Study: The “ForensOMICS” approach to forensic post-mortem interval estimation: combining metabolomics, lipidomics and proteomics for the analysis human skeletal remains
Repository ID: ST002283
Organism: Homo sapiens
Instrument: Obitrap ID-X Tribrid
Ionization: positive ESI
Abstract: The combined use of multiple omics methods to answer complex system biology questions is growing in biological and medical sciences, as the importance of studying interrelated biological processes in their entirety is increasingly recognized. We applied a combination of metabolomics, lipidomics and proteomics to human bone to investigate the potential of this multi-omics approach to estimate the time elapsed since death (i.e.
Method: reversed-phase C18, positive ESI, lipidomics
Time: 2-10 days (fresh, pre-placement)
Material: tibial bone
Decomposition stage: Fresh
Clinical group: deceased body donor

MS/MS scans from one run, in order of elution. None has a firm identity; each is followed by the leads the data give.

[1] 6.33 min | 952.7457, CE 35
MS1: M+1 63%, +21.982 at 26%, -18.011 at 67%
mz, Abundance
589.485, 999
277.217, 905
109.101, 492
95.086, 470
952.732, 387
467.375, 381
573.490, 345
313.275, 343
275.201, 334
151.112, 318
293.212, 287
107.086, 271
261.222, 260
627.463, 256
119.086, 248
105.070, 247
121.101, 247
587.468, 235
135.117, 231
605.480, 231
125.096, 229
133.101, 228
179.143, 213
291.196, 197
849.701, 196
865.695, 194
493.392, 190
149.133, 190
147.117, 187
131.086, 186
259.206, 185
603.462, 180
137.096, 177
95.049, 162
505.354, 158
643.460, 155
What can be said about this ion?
Small ions: 151.112 C10H15O+, 149.133 C11H17+, 147.117 C11H15+, 137.096 C9H13O+, 133.101 C10H13+, 131.086 C10H11+, 125.096 C8H13O+, 119.086 C9H11+, 109.101 C8H13+, 107.086 C8H11+, 105.070 C8H9+, 95.086 C7H11+, 95.049 C6H7O+.

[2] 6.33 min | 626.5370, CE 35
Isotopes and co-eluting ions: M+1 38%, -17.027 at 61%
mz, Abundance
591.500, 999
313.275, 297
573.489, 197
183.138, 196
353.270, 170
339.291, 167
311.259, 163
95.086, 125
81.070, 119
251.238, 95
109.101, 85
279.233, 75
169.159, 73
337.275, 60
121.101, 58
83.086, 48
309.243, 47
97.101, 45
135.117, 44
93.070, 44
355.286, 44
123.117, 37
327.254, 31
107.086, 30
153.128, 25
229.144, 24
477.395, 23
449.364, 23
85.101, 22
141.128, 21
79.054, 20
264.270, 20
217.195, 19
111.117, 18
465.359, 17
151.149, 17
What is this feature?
Ion formula probably C37H72NO6+.
Annotated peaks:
591.500 = C37H67O5+
573.489 = C37H65O4+
355.286 = C21H39O4+
353.270 = C21H37O4+
339.291 = C21H39O3+
337.275 = C21H37O3+
313.275 = C19H37O3+
311.259 = C19H35O3+
309.243 = C19H33O3+
279.233 = C18H31O2+
251.238 = C17H31O+
183.138 = C11H19O2+
169.159 = C11H21O+
109.101 = C8H13+
97.101 = C7H13+
95.086 = C7H11+
93.070 = C7H9+
83.086 = C6H11+
81.070 = C6H9+

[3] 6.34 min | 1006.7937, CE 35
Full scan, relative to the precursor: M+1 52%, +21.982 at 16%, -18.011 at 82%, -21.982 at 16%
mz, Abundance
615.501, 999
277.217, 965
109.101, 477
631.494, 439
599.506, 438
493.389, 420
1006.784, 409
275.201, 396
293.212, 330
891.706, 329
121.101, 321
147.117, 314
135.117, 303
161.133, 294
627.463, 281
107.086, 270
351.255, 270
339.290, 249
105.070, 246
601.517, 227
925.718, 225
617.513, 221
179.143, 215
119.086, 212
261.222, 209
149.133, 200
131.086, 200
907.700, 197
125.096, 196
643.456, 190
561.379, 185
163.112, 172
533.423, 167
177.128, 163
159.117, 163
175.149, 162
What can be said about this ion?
Small ions: 163.112 C11H15O+, 161.133 C12H17+, 159.117 C12H15+, 149.133 C11H17+, 147.117 C11H15+, 131.086 C10H11+, 125.096 C8H13O+, 119.086 C9H11+, 109.101 C8H13+, 107.086 C8H11+, 105.070 C8H9+.

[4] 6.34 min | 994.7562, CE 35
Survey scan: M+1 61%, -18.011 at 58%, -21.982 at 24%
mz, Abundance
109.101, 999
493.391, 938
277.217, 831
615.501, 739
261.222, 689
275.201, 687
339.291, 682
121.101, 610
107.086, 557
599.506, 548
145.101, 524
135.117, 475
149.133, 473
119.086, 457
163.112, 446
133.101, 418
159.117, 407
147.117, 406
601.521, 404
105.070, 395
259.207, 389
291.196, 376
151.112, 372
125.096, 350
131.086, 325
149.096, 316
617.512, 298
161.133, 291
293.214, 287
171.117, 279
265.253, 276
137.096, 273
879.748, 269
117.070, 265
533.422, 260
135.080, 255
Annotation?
Small ions: 171.117 C13H15+, 163.112 C11H15O+, 161.133 C12H17+, 159.117 C12H15+, 151.112 C10H15O+, 149.133 C11H17+, 149.096 C10H13O+, 147.117 C11H15+, 145.101 C11H13+, 137.096 C9H13O+, 135.080 C9H11O+, 133.101 C10H13+, 131.086 C10H11+, 125.096 C8H13O+, 119.086 C9H11+, 117.070 C9H9+, 109.101 C8H13+, 107.086 C8H11+, 105.070 C8H9+.

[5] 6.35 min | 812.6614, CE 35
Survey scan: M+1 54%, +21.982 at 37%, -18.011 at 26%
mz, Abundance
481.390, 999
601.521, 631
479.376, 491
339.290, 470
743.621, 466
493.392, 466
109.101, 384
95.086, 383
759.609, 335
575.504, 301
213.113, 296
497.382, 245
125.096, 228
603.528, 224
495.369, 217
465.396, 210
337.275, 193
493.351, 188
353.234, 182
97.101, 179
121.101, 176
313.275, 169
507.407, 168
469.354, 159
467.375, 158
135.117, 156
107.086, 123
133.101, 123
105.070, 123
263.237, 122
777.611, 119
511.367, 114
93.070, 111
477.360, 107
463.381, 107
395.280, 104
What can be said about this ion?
Small ions: 133.101 C10H13+, 125.096 C8H13O+, 109.101 C8H13+, 107.086 C8H11+, 105.070 C8H9+, 97.101 C7H13+, 95.086 C7H11+, 93.070 C7H9+.

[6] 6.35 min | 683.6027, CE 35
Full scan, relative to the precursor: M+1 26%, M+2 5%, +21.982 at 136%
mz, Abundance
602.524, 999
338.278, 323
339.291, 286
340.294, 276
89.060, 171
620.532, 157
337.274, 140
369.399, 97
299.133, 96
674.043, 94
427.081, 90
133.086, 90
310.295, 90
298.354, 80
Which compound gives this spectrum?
The ion is C41H80NO6+. The selected precursor is its M+1 isotope peak.

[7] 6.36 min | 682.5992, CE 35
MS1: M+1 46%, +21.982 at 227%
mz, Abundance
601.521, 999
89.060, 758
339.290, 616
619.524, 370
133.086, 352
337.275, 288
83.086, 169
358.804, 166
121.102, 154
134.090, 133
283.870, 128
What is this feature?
Ion formula probably C41H80NO6+.
Annotated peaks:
601.521 = C39H69O4+
339.290 = C21H39O3+
337.275 = C21H37O3+
83.086 = C6H11+

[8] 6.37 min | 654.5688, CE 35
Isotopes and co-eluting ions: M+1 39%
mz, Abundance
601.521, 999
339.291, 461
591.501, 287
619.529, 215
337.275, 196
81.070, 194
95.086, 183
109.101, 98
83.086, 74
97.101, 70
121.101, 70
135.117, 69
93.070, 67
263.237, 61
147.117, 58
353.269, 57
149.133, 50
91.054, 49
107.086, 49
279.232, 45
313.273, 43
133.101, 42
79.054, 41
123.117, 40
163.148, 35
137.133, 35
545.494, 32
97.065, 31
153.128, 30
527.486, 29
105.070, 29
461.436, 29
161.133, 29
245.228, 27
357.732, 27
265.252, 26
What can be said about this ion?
Ion C39H76NO6+, likely [M+NH4]+ of C39H72O6; structure open.
Annotated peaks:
619.529 = C39H71O5+
601.521 = C39H69O4+
591.501 = C37H67O5+
353.269 = C21H37O4+
339.291 = C21H39O3+
337.275 = C21H37O3+
313.273 = C19H37O3+
279.232 = C18H31O2+
263.237 = C18H31O+
149.133 = C11H17+
147.117 = C11H15+
133.101 = C10H13+
123.117 = C9H15+
109.101 = C8H13+
107.086 = C8H11+
97.101 = C7H13+
95.086 = C7H11+
93.070 = C7H9+
91.054 = C7H7+
83.086 = C6H11+
81.070 = C6H9+
79.054 = C6H7+

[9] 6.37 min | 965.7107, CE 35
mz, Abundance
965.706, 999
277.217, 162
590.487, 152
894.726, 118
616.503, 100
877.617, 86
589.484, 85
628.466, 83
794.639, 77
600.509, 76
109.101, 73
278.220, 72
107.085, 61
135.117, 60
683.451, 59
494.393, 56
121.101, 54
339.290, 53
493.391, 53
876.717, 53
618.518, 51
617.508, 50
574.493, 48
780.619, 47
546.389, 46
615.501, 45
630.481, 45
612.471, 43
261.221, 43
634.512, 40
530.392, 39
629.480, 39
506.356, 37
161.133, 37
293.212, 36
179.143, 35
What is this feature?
Small ions: 161.133 C12H17+, 109.101 C8H13+, 107.085 C8H11+. The spectrum may be mixed.

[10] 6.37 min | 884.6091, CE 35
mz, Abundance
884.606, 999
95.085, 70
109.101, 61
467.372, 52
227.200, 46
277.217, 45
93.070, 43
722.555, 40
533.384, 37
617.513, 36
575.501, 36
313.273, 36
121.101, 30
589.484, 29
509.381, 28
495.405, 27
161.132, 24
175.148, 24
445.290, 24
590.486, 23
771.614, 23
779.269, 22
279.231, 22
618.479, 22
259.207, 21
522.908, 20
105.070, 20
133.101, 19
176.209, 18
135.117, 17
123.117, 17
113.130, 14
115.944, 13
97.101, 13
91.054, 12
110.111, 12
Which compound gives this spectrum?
Tentatively the lipid Hex2Cer 34:1;O2 (C46H87NO13, [M+Na]+). Another ion of the same compound would help confirm this. The spectrum may be mixed.
Annotated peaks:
884.606 = C46H87NNaO13+ (precursor)
722.555 = C40H77NNaO8+
589.484 = C37H65O5+
575.501 = C35H68NaO4+
509.381 = C28H54NaO6+
495.405 = C30H55O5+
445.290 = C34H37+
313.273 = C19H37O3+
279.231 = C18H31O2+
277.217 = C18H29O2+
227.200 = C14H27O2+
175.148 = C13H19+
161.132 = C12H17+
133.101 = C10H13+
123.117 = C9H15+
109.101 = C8H13+
105.070 = C8H9+
97.101 = C7H13+
95.085 = C7H11+
93.070 = C7H9+
91.054 = C7H7+

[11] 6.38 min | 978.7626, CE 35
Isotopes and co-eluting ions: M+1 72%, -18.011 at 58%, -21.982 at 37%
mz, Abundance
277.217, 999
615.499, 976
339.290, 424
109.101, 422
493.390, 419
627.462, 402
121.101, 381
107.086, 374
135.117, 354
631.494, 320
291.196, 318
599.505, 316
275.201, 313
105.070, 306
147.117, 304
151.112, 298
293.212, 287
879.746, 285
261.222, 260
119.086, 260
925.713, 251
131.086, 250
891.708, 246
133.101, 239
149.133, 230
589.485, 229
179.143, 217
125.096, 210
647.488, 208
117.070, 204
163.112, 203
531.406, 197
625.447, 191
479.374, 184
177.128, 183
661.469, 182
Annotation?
Small ions: 163.112 C11H15O+, 151.112 C10H15O+, 149.133 C11H17+, 147.117 C11H15+, 133.101 C10H13+, 131.086 C10H11+, 125.096 C8H13O+, 119.086 C9H11+, 117.070 C9H9+, 109.101 C8H13+, 107.086 C8H11+, 105.070 C8H9+.

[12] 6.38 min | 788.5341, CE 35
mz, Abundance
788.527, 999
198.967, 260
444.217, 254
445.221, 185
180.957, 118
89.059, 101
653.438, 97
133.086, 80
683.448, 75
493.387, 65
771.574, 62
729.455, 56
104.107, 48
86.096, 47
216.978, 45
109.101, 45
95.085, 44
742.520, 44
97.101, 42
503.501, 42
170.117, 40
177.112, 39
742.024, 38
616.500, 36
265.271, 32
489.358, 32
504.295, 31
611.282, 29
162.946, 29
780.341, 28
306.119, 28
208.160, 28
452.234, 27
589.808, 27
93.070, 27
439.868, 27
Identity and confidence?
Small ions: 109.101 C8H13+, 104.107 C5H14NO+, 97.101 C7H13+, 95.085 C7H11+, 93.070 C7H9+, 89.059 C4H9O2+, 86.096 C5H12N+. Often a marker: 104.107 (choline), 89.059 (polyethylene glycol unit), 86.096 (leucine or isoleucine immonium); isomers are possible. The spectrum may be mixed.

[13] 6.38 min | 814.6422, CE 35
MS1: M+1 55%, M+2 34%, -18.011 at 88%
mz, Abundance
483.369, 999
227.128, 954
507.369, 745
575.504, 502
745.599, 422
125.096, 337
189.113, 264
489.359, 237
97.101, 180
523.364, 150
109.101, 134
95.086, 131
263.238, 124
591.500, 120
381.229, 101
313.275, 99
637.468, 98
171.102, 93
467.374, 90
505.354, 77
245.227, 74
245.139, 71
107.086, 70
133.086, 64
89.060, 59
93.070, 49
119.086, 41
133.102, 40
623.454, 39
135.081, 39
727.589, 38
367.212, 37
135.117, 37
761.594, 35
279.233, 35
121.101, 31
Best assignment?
Ion formula probably C46H88NO10+.
Annotated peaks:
591.500 = C37H67O5+
575.504 = C37H67O4+
483.369 = C28H51O6+
467.374 = C28H51O5+
381.229 = C24H31NO3+•
313.275 = C19H37O3+
263.238 = C18H31O+
245.227 = C18H29+
245.139 = C12H21O5+
227.128 = C12H19O4+
189.113 = C9H17O4+
171.102 = C9H15O3+
133.102 = C10H13+
125.096 = C8H13O+
119.086 = C9H11+
109.101 = C8H13+
107.086 = C8H11+
97.101 = C7H13+
95.086 = C7H11+
93.070 = C7H9+

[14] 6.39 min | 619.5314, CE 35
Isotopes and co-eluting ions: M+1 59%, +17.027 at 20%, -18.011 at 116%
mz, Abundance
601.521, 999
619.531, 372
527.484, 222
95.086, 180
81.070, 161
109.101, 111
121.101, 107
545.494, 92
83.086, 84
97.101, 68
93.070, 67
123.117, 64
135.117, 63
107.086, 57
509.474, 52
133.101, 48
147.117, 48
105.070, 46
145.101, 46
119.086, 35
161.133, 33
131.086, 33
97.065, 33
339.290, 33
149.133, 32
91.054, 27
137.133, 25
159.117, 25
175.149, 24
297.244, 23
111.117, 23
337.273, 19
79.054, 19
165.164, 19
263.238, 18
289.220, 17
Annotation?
Ion formula probably C39H71O5+.
Annotated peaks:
619.531 = C39H71O5+ (precursor)
601.521 = C39H69O4+
545.494 = C36H65O3+
527.484 = C36H63O2+
509.474 = C36H61O+
147.117 = C11H15+
145.101 = C11H13+
133.101 = C10H13+
123.117 = C9H15+
109.101 = C8H13+
107.086 = C8H11+
105.070 = C8H9+
97.101 = C7H13+
95.086 = C7H11+
93.070 = C7H9+
83.086 = C6H11+
81.070 = C6H9+

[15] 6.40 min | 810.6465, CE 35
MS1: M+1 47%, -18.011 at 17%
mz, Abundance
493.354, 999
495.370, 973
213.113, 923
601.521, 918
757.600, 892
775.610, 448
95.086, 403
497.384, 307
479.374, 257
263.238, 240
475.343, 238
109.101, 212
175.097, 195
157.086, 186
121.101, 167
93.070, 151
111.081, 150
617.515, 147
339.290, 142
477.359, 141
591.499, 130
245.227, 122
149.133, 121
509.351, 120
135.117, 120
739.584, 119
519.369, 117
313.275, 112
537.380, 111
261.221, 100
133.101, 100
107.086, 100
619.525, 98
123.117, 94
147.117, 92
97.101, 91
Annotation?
Ion formula probably C47H88NO9+.
Annotated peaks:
775.610 = C47H83O8+
757.600 = C47H81O7+
617.515 = C39H69O5+
601.521 = C39H69O4+
591.499 = C37H67O5+
537.380 = C31H53O7+
497.384 = C29H53O6+
495.370 = C29H51O6+
493.354 = C29H49O6+
479.374 = C29H51O5+
477.359 = C29H49O5+
339.290 = C21H39O3+
313.275 = C19H37O3+
263.238 = C18H31O+
261.221 = C18H29O+
245.227 = C18H29+
213.113 = C11H17O4+
175.097 = C8H15O4+
157.086 = C8H13O3+
149.133 = C11H17+
147.117 = C11H15+
133.101 = C10H13+
123.117 = C9H15+
111.081 = C7H11O+
109.101 = C8H13+
107.086 = C8H11+
97.101 = C7H13+
95.086 = C7H11+
93.070 = C7H9+

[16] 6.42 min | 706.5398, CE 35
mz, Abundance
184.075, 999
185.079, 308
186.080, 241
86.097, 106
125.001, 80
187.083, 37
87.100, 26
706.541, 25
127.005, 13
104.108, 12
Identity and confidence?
Ion C38H77NO8P+, likely [M+H]+ of C38H76NO8P; structure open. Class: Glycerophospholipids. A better scan would help confirm this. The spectrum may be mixed.
Annotated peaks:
706.541 = C38H77NO8P+ (precursor)
184.075 = C12H10NO+
86.097 = C5H12N+
